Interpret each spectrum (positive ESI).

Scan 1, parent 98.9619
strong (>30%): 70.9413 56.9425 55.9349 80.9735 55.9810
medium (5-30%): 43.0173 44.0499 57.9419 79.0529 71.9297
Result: Reads as inorganic or metal-containing ion. Confidence 0.80.

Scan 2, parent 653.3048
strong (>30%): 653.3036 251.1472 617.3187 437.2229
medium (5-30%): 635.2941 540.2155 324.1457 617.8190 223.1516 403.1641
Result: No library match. No confident formula. Neutral losses: H2O to 635.2941.

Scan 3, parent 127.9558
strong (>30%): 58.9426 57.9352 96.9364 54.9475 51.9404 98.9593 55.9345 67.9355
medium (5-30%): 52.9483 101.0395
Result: Reads as inorganic or metal-containing ion. Confidence 0.80.

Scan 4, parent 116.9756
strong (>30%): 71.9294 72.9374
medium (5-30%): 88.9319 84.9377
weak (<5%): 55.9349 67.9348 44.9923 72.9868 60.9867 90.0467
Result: Reads as inorganic or metal-containing ion. Confidence 0.80.

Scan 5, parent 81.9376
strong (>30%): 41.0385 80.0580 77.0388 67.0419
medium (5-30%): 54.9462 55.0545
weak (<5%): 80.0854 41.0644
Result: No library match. No confident formula.

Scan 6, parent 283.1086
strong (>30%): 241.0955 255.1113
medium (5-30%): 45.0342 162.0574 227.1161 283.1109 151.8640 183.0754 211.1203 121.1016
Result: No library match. Tentative formulas, best first: C16H15N2O3+ (60% of fragment height). Fragments with one fitting formula: 121.1016 C9H13+, 45.0342 C2H5O+.

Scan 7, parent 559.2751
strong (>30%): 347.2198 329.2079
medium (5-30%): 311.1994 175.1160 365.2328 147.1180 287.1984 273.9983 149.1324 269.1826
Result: Ion C27H43O12+, likely [M+H]+ of C27H42O12; structure open. Confidence 0.73.

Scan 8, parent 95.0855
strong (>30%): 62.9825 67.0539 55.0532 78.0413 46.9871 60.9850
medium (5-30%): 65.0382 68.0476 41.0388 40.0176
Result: Ion formula probably C7H11+. May be an in-source fragment. Some main peaks are unassigned, so the spectrum may be mixed.

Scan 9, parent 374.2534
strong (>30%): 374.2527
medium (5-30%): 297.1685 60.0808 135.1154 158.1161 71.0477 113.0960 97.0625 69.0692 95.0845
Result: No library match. No confident formula. Fragments with one fitting formula: 69.0692 C5H9+, 60.0808 C3H10N+.

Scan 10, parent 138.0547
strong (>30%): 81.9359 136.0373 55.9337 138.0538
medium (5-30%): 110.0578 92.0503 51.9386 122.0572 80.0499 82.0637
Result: The ion is C7H8NO2+. Some main peaks are unassigned, so the spectrum may be mixed.

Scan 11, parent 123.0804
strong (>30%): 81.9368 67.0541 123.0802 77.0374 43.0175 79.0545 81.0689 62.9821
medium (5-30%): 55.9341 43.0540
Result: Ion C8H11O+, likely [M+H]+ of C8H10O; structure open. Confidence 0.77.

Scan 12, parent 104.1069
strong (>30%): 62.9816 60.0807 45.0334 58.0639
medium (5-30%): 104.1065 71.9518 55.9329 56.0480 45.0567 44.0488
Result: The ion is C5H14NO+.

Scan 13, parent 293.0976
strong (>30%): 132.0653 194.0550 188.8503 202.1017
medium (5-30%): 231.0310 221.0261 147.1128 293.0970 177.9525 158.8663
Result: Tentatively EDTA, O=C(O)CN(CCN(CC(=O)O)CC(=O)O)CC(=O)O (C10H16N2O8, [M+H]+).

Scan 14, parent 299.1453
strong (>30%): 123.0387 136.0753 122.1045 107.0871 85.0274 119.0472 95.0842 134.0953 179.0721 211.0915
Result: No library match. No confident formula.

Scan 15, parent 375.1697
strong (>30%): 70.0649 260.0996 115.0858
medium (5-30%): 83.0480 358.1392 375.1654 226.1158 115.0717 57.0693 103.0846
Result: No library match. No confident formula. Fragments with one fitting formula: 115.0858 C5H11N2O+, 70.0649 C4H8N+, 57.0693 C4H9+.

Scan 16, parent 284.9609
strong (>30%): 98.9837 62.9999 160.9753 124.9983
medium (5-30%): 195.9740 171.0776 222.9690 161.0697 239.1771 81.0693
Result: Tentatively Tris(2-chloroethyl) phosphate, O=P(OCCCl)(OCCCl)OCCCl (C6H12Cl3O4P, [M+H]+). Class: Organic phosphoric acids and derivatives. Confidence 0.62.
Chance of each structure for C6H12Cl3O4P [M+H]+: 62% Tris(2-chloroethyl) phosphate, O=P(OCCCl)(OCCCl)OCCCl; 38% none of these

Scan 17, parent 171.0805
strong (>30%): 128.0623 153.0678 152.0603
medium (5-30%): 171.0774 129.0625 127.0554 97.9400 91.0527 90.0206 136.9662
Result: The ion is C12H11O+. This scan alone may not settle the call.

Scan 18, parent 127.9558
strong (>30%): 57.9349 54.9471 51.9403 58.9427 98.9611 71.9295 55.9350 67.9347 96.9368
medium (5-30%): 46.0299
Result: Reads as inorganic or metal-containing ion. Confidence 0.80.

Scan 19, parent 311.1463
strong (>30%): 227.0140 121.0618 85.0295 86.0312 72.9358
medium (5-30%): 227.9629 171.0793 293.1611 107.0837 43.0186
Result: Ion formula probably C14H24NaO6+. The call may need more than this one scan.

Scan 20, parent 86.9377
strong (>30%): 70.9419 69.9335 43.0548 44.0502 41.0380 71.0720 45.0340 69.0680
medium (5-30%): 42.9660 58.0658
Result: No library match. No confident formula.

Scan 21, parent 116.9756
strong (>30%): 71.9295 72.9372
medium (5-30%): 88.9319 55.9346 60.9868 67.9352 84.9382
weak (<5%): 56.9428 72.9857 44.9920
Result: Reads as inorganic or metal-containing ion. Confidence 0.80.

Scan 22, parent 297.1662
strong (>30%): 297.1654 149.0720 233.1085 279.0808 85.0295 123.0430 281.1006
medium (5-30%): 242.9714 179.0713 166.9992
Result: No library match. No confident formula. Fragments with one fitting formula: 85.0295 C4H5O2+.

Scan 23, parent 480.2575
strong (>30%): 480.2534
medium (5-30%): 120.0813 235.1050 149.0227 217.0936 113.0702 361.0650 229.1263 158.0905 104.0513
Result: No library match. No confident formula. Fragments with one fitting formula: 120.0813 C8H10N+.

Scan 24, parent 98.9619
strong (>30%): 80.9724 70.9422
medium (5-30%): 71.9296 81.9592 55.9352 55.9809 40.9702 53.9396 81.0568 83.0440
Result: Reads as inorganic or metal-containing ion. Confidence 0.80.

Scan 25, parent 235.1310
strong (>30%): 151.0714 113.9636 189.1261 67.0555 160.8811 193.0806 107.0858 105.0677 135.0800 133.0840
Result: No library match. No confident formula. Neutral losses: CH2O2 to 189.1261. Fragments with one fitting formula: 107.0858 C8H11+.

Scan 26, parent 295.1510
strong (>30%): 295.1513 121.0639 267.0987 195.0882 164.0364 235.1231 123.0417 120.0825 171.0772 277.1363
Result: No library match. No confident formula.

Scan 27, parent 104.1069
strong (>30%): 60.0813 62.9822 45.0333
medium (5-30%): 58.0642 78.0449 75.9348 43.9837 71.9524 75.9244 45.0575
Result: [M]+ of C5H14NO, probably Choline, C[N+](C)(C)CCO. Class: Organonitrogen compounds. Confidence 0.84.
Chance of each structure for C5H14NO [M]+: 84% Choline, C[N+](C)(C)CCO; 16% none of these

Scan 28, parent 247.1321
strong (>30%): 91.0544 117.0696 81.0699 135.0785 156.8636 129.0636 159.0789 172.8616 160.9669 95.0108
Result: The ion is C15H19O3+. Some main peaks are unassigned, so the spectrum may be mixed.

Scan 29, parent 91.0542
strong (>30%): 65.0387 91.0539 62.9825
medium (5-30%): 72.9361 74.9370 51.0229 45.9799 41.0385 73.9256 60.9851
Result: Ion formula probably C7H7+. May be an in-source fragment. Confidence 0.73.

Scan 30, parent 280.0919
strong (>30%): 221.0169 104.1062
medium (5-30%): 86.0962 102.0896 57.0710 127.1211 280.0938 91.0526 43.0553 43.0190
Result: Tentatively Glycero-3-phosphocholine, C[N+](C)(C)CCOP(=O)([O-])OCC(O)CO (C8H20NO6P, [M+Na]+). Class: Glycerophospholipids. Confidence 0.56.
Chance of each structure for C8H20NO6P [M+Na]+: 56% Glycero-3-phosphocholine, C[N+](C)(C)CCOP(=O)([O-])OCC(O)CO; 11% beta-glycerylphosphocholine, C[N+](C)(C)CCOP(=O)([O-])OC(CO)CO; 33% none of these

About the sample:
Organism or sample type: Homo sapiens
Instrument: 6545 Q-TOF LC/MS
Study: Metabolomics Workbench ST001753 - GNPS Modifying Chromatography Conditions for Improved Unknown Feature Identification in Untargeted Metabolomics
Keywords: GNPS
